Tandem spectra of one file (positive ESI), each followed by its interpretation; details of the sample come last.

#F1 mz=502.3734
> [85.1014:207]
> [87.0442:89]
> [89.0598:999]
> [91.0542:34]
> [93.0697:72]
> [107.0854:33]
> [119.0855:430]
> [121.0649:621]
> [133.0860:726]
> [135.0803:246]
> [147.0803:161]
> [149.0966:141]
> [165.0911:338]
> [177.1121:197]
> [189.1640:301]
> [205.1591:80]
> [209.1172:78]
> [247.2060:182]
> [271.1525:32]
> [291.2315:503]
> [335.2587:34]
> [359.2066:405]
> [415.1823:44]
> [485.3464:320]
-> [M+NH4]+ of C27H48O7; a weak lead is CCCCCCCCCc1ccc(OCCOCCOCCOCCOCCOCCO)cc1 or something close to it. Class: Benzene and substituted derivatives. Estimated probability 0.51. RT 338 s.
Possible structures for C27H48O7 [M+NH4]+ (probability): 0.21 CCCCCCC(C)(C)c1ccc(OCCOCCOCCOCCOCCOCCO)cc1 | 0.14 CCCCCCCCCc1ccc(OCCOCCOCCOCCOCCOCCO)cc1 | 0.65 something else
Assigned peaks: 85.1014 = C6H13+ | 87.0442 = C4H7O2+ | 93.0697 = C7H9+ | 119.0855 = C9H11+ | 121.0649 = C8H9O+ | 135.0803 = C9H11O+ | 147.0803 = C10H11O+ | 149.0966 = C10H13O+ | 165.0911 = C10H13O2+ | 189.1640 = C14H21+ | 205.1591 = C14H21O+ | 209.1172 = C12H17O3+ | 247.2060 = C17H27O+ | 359.2066 = C18H31O7+ (C9H21N lost) | 485.3464 = C27H49O7+ (NH3 lost)

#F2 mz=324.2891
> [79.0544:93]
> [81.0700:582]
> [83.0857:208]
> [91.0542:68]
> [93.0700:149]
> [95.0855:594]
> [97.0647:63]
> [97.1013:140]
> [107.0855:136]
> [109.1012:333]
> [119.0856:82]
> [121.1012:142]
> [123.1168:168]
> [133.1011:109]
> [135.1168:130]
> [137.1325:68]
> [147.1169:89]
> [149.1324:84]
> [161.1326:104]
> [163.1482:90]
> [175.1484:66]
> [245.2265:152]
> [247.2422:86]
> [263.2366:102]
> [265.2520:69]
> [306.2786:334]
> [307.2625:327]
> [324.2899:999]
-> Likely formula C20H37NO2 ([M+H]+, ion C20H38NO2+). Estimated probability 0.96. RT 339 s.
Assigned peaks: 79.0544 = C6H7+ | 81.0700 = C6H9+ | 83.0857 = C6H11+ | 91.0542 = C7H7+ | 93.0700 = C7H9+ | 95.0855 = C7H11+ | 97.0647 = C6H9O+ | 97.1013 = C7H13+ | 107.0855 = C8H11+ | 109.1012 = C8H13+ | 119.0856 = C9H11+ | 121.1012 = C9H13+ | 123.1168 = C9H15+ | 133.1011 = C10H13+ (C10H25NO2 lost) | 135.1168 = C10H15+ (C10H23NO2 lost) | 137.1325 = C10H17+ (C10H21NO2 lost) | 147.1169 = C11H15+ (C9H23NO2 lost) | 149.1324 = C11H17+ (C9H21NO2 lost) | 161.1326 = C12H17+ (C8H21NO2 lost) | 163.1482 = C12H19+ (C8H19NO2 lost) | 175.1484 = C13H19+ (C7H19NO2 lost) | 245.2265 = C18H29+ (C2H9NO2 lost) | 247.2422 = C18H31+ (C2H7NO2 lost) | 263.2366 = C18H31O+ (C2H7NO lost) | 265.2520 = C18H33O+ (C2H5NO lost) | 306.2786 = C20H36NO+ (H2O lost) | 307.2625 = C20H35O2+ (NH3 lost) | 324.2899 = C20H38NO2+ precursor

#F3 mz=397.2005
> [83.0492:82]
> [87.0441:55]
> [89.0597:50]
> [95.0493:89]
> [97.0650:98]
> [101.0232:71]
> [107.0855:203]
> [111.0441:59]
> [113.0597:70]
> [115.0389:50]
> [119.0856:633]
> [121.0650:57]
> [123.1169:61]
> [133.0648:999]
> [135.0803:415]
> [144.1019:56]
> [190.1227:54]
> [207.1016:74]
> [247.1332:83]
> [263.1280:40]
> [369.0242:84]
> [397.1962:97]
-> Likely formula C24H28O5 ([M+H]+, ion C24H29O5+). Estimated probability 0.72. RT 339 s.
Assigned peaks: 83.0492 = C5H7O+ | 87.0441 = C4H7O2+ | 95.0493 = C6H7O+ | 97.0650 = C6H9O+ | 101.0232 = C4H5O3+ | 107.0855 = C8H11+ | 111.0441 = C6H7O2+ | 113.0597 = C6H9O2+ | 115.0389 = C5H7O3+ | 119.0856 = C9H11+ | 121.0650 = C8H9O+ | 123.1169 = C9H15+ | 133.0648 = C9H9O+ | 135.0803 = C9H11O+ | 207.1016 = C12H15O3+ (C12H14O2 lost) | 247.1332 = C15H19O3+ (C9H10O2 lost) | 263.1280 = C15H19O4+ (C9H10O lost)

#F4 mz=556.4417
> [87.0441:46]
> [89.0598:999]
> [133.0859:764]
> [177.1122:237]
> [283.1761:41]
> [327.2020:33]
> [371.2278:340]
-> Likely Octaethylene glycol monododecyl ether, CCCCCCCCCCCCOCCOCCOCCOCCOCCOCCOCCOCCO or a close isomer (C28H58O9, [M+NH4]+). Estimated probability 0.75. RT 340 s.
Possible structures for C28H58O9 [M+NH4]+ (probability): 0.75 Octaethylene glycol monododecyl ether, CCCCCCCCCCCCOCCOCCOCCOCCOCCOCCOCCOCCO | 0.25 something else
Assigned peaks: 87.0441 = C4H7O2+ | 89.0598 = C4H9O2+ | 133.0859 = C6H13O3+ | 177.1122 = C8H17O4+ | 283.1761 = C12H27O7+ | 371.2278 = C16H35O9+ (C12H27N lost)

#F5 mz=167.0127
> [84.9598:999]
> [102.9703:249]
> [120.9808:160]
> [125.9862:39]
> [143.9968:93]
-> Likely inorganic or metal-containing ion. Estimated probability 0.80. RT 342 s.

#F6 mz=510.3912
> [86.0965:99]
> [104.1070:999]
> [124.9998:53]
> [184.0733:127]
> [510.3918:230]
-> Likely the lipid LPC O-18:0 (C26H56NO6P, [M+H]+). Estimated probability 0.76. RT 342 s.
Assigned peaks: 86.0965 = C5H12N+ | 104.1070 = C5H14NO+ | 124.9998 = C2H6O4P+ | 184.0733 = C5H15NO4P+ | 510.3918 = C26H57NO6P+ precursor

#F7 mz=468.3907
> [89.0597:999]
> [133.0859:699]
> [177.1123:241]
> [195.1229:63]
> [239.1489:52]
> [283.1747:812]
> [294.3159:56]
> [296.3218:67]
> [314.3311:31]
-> Likely formula C24H50O7 ([M+NH4]+, ion C24H54NO7+). Class: Organooxygen compounds. Estimated probability 0.90. RT 343 s.
Possible structures for C24H50O7 [M+NH4]+ (probability): 0.15 Hexaethylene glycol monododecyl ether, CCCCCCCCCCCCOCCOCCOCCOCCOCCOCCO | 0.05 CCCCCCCCCCC(C)OCCOCCOCCOCCOCCOCCO (in silico) | 0.04 CCCCCCCC(CCCC)OCCOCCOCCOCCOCCOCCO | 0.76 something else
Assigned peaks: 195.1229 = C8H19O5+ | 239.1489 = C10H23O6+ | 283.1747 = C12H27O7+ (C12H27N lost)

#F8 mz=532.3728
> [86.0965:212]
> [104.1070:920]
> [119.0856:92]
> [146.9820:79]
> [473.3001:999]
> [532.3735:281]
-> Likely the lipid LPC O-18:0 (C26H56NO6P, [M+Na]+). Estimated probability 0.84. RT 343 s.
Assigned peaks: 86.0965 = C5H12N+ | 104.1070 = C5H14NO+ | 119.0856 = C9H11+ | 146.9820 = C2H5NaO4P+ | 473.3001 = C23H47NaO6P+ (C3H9N lost) | 532.3735 = C26H56NNaO6P+ precursor

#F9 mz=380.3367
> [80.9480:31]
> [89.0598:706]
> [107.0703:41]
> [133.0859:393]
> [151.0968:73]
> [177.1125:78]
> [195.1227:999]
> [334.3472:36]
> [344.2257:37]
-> [M+NH4]+ of C20H42O5; a weak lead is 3,6,9,12-Tetraoxatetracosan-1-ol, CCCCCCCCCCCCOCCOCCOCCOCCO or something close to it. Estimated probability 0.69. RT 344 s.
Possible structures for C20H42O5 [M+NH4]+ (probability): 0.69 3,6,9,12-Tetraoxatetracosan-1-ol, CCCCCCCCCCCCOCCOCCOCCOCCO | 0.09 2-[2-[2-(2-dodecan-2-yloxyethoxy)ethoxy]ethoxy]ethanol, CCCCCCCCCCC(C)OCCOCCOCCOCCO | 0.06 2-[2-[2-(2-dodecan-3-yloxyethoxy)ethoxy]ethoxy]ethanol, CCCCCCCCCC(CC)OCCOCCOCCOCCO | 0.16 something else
Assigned peaks: 107.0703 = C4H11O3+ | 151.0968 = C6H15O4+ | 195.1227 = C8H19O5+ (C12H27N lost)

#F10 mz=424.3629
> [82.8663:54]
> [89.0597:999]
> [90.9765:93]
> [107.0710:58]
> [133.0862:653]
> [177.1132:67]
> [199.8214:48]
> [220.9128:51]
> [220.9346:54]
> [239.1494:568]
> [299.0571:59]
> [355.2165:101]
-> Likely Laureth-5, CCCCCCCCCCCCOCCOCCOCCOCCOCCO or a close isomer (C22H46O6, [M+NH4]+). Estimated probability 0.76. RT 344 s.
Possible structures for C22H46O6 [M+NH4]+ (probability): 0.48 Laureth-5, CCCCCCCCCCCCOCCOCCOCCOCCOCCO | 0.17 CCCCCCCCCCC(C)OCCOCCOCCOCCOCCO | 0.09 CCCCCCCCCC(CC)OCCOCCOCCOCCOCCO | 0.04 CCCCCCCC(CCCC)OCCOCCOCCOCCOCCO | 0.22 something else
Assigned peaks: 107.0710 = C4H11O3+ | 239.1494 = C10H23O6+ (C12H27N lost)

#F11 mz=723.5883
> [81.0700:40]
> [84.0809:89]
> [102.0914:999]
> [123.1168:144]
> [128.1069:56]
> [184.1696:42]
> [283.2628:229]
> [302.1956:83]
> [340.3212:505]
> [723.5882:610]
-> Tentative composition C42H79N2O7+. Estimated probability 0.76. RT 345 s.
Assigned peaks: 81.0700 = C6H9+ | 84.0809 = C5H10N+ | 102.0914 = C5H12NO+ | 123.1168 = C9H15+ | 128.1069 = C7H14NO+ | 184.1696 = C11H22NO+ | 283.2628 = C18H35O2+ | 302.1956 = C15H28NO5+ | 340.3212 = C21H42NO2+ | 723.5882 = C42H79N2O7+ precursor

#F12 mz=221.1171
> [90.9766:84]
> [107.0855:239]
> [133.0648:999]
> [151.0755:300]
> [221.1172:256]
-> Likely formula C13H16O3 ([M+H]+, ion C13H17O3+). Estimated probability 0.81. RT 348 s.
Possible structures for C13H16O3 [M+H]+ (probability): 0.05 Cc1cc(C)cc(C(=O)OCC=CCO)c1 (in silico) | 0.05 Cc1ccc(C(=O)OCC=CCO)c(C)c1 (in silico) | 0.04 Cc1cccc(C(=O)OCC=CCO)c1C (in silico) | 0.86 something else
Assigned peaks: 107.0855 = C8H11+ (C5H6O3 lost) | 133.0648 = C9H9O+ (C4H8O2 lost) | 151.0755 = C9H11O2+ (C4H6O lost) | 221.1172 = C13H17O3+ precursor

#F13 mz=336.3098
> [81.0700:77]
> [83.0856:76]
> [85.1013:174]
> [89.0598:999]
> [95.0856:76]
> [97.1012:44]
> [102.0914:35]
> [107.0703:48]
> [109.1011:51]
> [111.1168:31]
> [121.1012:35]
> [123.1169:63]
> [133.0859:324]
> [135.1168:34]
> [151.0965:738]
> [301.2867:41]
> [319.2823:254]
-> Likely Triethylene Glycol Monododecyl Ether, CCCCCCCCCCCCOCCOCCOCCO or a close isomer (C18H38O4, [M+NH4]+). Estimated probability 0.71. RT 349 s.
Possible structures for C18H38O4 [M+NH4]+ (probability): 0.71 Triethylene Glycol Monododecyl Ether, CCCCCCCCCCCCOCCOCCOCCO | 0.06 2-[2-[2-(10-methylundecoxy)ethoxy]ethoxy]ethanol, CC(C)CCCCCCCCCOCCOCCOCCO | 0.05 2-[2-[2-(3-methylundecoxy)ethoxy]ethoxy]ethanol, CCCCCCCCC(C)CCOCCOCCOCCO | 0.04 2-[2-[2-(9-methylundecoxy)ethoxy]ethoxy]ethanol, CCC(C)CCCCCCCCOCCOCCOCCO | 0.03 2-[2-[2-(5-methylundecoxy)ethoxy]ethoxy]ethanol, CCCCCCC(C)CCCCOCCOCCOCCO | 0.11 something else
Assigned peaks: 81.0700 = C6H9+ | 83.0856 = C6H11+ | 85.1013 = C6H13+ | 95.0856 = C7H11+ | 97.1012 = C7H13+ | 107.0703 = C4H11O3+ | 109.1011 = C8H13+ | 123.1169 = C9H15+ | 151.0965 = C6H15O4+ (C12H27N lost)

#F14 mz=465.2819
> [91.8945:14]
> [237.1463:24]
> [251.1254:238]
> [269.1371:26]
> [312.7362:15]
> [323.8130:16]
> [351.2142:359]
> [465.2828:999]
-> Tentative composition C26H41O7+. May be an in-source fragment. RT 350 s.

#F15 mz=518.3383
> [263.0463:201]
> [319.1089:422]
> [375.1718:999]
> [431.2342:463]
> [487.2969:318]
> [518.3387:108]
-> Mass differences fit CH5N to 487.2969. Formula candidates: C30H49NO4P+ (100% of fragment height). RT 354 s.

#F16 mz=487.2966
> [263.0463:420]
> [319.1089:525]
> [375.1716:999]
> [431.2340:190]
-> [M+H]+ of C29H43O4P; best candidate, uncertain: CC(C)(C)c1cc2c(c(C(C)(C)C)c1)OP(=O)(O)Oc1c(cc(C(C)(C)C)cc1C(C)(C)C)C2. Estimated probability 0.54. RT 355 s.
Possible structures for C29H43O4P [M+H]+ (probability): 0.54 CC(C)(C)c1cc2c(c(C(C)(C)C)c1)OP(=O)(O)Oc1c(cc(C(C)(C)C)cc1C(C)(C)C)C2 | 0.04 CC(C)(C)c1ccc2c(C(C)(C)C)c1Cc1c(C(C)(C)C)ccc(c1C(C)(C)C)OP(=O)(O)O2 | 0.04 COP1(=O)Oc2c(cc(C(C)(C)C)cc2C(C)(C)C)-c2cc(C(C)(C)C)cc(C(C)(C)C)c2O1 | 0.04 CC(C)(C)c1cc2c(c(C(C)(C)C)c1)Cc1c(cc(C(C)(C)C)cc1C(C)(C)C)OP(=O)(O)O2 | 0.34 something else
Assigned peaks: 263.0463 = C13H12O4P+ | 319.1089 = C17H20O4P+ (C12H24 lost) | 375.1716 = C21H28O4P+ (C8H16 lost) | 431.2340 = C25H36O4P+ (C4H8 lost)

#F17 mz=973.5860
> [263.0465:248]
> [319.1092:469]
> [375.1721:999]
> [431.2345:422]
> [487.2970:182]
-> Tentative composition C58H87O8P2+. Estimated probability 0.83. RT 355 s.
Possible structures for C29H43O4P [2M+H]+ (probability): 0.30 CC(C)(C)c1cc2c(c(C(C)(C)C)c1)OP(=O)(O)Oc1c(cc(C(C)(C)C)cc1C(C)(C)C)C2 | 0.70 something else
Assigned peaks: 263.0465 = C13H12O4P+ | 319.1092 = C17H20O4P+ | 375.1721 = C21H28O4P+ | 431.2345 = C25H36O4P+

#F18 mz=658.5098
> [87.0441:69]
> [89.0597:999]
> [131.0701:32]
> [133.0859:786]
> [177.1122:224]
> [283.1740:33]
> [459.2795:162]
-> Likely formula C33H68O11 ([M+NH4]+, ion C33H72NO11+). Class: Organooxygen compounds. Estimated probability 0.78. RT 356 s.
Possible structures for C33H68O11 [M+NH4]+ (probability): 0.23 C13-Alcohol-10-ethoxylate, CCCCCCCCCCCCCOCCOCCOCCOCCOCCOCCOCCOCCOCCOCCO | 0.20 CCCCCCCCCCCC(C)OCCOCCOCCOCCOCCOCCOCCOCCOCCOCCO | 0.05 CC(C)CCCCCCCCCCOCCOCCOCCOCCOCCOCCOCCOCCOCCOCCO | 0.52 something else
Assigned peaks: 87.0441 = C4H7O2+ | 89.0597 = C4H9O2+ | 133.0859 = C6H13O3+ | 177.1122 = C8H17O4+ | 459.2795 = C20H43O11+ (C13H29N lost)

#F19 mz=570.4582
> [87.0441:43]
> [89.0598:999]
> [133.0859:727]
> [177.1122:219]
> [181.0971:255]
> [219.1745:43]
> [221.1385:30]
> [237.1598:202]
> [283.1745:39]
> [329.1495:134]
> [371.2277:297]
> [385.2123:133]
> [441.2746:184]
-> Likely formula C29H60O9 ([M+NH4]+, ion C29H64NO9+). This scan alone may not settle the call. Estimated probability 0.74. RT 358 s.
Possible structures for C29H60O9 [M+NH4]+ (probability): 0.17 CCCCCCCCCCCCCOCCOCCOCCOCCOCCOCCOCCOCCO | 0.03 CCCCCCCCCCCCOCCOCCOCCOCCOCCOCCOCCOCCOC | 0.80 something else
Assigned peaks: 87.0441 = C4H7O2+ | 89.0598 = C4H9O2+ | 133.0859 = C6H13O3+ | 177.1122 = C8H17O4+ | 219.1745 = C15H23O+ | 371.2277 = C16H35O9+ (C13H29N lost)

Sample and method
Organism: Homo sapiens
MS platform: Q Exactive
Method: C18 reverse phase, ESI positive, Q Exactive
Clinical group: no disease reported
Extract: methanol-water (1:1)
Material: tooth powder
Data set: phase2 1000 teeth
Tags: Teeth, Stains
Accession: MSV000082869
